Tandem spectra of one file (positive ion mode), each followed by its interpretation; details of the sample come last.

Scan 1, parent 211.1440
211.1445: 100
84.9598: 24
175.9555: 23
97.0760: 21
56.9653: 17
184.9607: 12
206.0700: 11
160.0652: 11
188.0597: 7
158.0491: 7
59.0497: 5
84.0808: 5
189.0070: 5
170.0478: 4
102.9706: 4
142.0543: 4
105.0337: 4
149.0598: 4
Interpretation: Best ion formula, uncertain: C11H19N2O2+. Retention 126 s.

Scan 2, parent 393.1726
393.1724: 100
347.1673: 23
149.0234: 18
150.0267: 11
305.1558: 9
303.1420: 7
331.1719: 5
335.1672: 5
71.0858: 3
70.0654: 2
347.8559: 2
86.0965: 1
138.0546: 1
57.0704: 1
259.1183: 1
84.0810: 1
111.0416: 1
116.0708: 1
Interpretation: Best ion formula, uncertain: C15H30NaO10+. Another ion of the same compound would help confirm this. Confidence 0.61. Retention 126 s.
Annotated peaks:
m/z 57.0704 C4H9+
m/z 71.0858 C5H11+
m/z 111.0416 C4H8NaO2+
m/z 149.0234 C8H5O3+
m/z 259.1183 C12H19O6+
m/z 303.1420 C12H24NaO7+ (loss of C3H6O3)
m/z 331.1719 C14H28NaO7+ (loss of CH2O3)
m/z 335.1672 C13H28NaO8+ (loss of C2H2O2)
m/z 347.1673 C14H28NaO8+ (loss of CH2O2)
m/z 393.1724 C15H30NaO10+ (precursor)

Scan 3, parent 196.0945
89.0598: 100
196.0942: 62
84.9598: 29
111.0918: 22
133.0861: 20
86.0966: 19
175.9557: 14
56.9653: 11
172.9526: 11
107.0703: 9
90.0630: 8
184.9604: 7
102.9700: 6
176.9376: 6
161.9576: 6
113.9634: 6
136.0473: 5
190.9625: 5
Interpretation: Tentatively N-acetyl-l-leucine, CC(=O)NC(CC(C)C)C(=O)O or a related isomer (C8H15NO3, [M+Na]+). Class: Carboxylic acids and derivatives. Another ion of the same compound would help confirm this. Confidence 0.59. Retention 126 s.
Annotated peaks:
m/z 86.0966 C5H12N+
m/z 89.0598 C4H9O2+
m/z 107.0703 C4H11O3+ (loss of C4H4NNa)
m/z 196.0942 C8H15NNaO3+ (precursor)

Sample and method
Species: Homo sapiens
MS platform: Q Exactive
Study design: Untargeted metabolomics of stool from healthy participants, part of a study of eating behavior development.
Sample metadata: material: stool; extract: ethanol-water (9:1); clinical group: healthy; method: C18 RP-UHPLC, Q Exactive, positive mode
Title: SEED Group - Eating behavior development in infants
